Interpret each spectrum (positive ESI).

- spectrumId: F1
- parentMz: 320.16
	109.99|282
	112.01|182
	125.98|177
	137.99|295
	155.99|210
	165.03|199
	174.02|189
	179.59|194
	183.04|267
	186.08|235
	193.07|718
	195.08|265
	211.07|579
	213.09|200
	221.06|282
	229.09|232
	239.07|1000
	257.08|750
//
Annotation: Ion formula probably C14H26NO5S+. This spectrum alone may not be enough to confirm it. Observed at 260 s.

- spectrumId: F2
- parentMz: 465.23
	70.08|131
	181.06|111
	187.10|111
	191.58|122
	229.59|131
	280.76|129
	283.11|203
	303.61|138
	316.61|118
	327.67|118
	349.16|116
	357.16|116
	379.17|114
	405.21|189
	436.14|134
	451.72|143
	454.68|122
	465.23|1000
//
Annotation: Ion formula probably C20H34N4NaO7+. This spectrum alone may not be enough to confirm it. Observed at 260 s.

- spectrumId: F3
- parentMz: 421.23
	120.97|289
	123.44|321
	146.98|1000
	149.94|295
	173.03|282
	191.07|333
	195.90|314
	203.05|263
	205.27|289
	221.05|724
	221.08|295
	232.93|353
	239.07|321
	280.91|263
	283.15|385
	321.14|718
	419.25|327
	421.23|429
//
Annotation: Ion formula probably C18H39NaO7P+. This scan alone may not settle the call. Observed at 422 s.

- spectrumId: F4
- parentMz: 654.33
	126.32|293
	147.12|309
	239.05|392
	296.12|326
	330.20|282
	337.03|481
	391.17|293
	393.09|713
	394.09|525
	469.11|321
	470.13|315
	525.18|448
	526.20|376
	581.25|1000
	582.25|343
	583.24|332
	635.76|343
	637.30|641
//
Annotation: Ion formula probably C33H54NO8P2+. This spectrum alone may not be enough to confirm it. (p = 0.64). Observed at 481 s.

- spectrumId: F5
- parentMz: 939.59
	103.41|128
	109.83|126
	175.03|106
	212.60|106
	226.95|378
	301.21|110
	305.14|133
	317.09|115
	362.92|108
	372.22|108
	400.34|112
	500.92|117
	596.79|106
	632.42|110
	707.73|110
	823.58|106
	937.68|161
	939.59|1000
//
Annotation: Ion formula probably C56H84NaO10+. This spectrum alone may not be enough to confirm it. Observed at 522 s.

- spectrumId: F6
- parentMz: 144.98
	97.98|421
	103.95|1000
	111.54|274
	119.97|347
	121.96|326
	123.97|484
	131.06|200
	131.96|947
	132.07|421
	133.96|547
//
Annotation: Ion formula probably C2H7ClO3P+. This spectrum alone may not be enough to confirm it. Observed at 558 s.

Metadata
Source given for the study: Actinomyces
MS platform: maXis
Title: ICBG Stuffs Upload
Keywords: proteomics
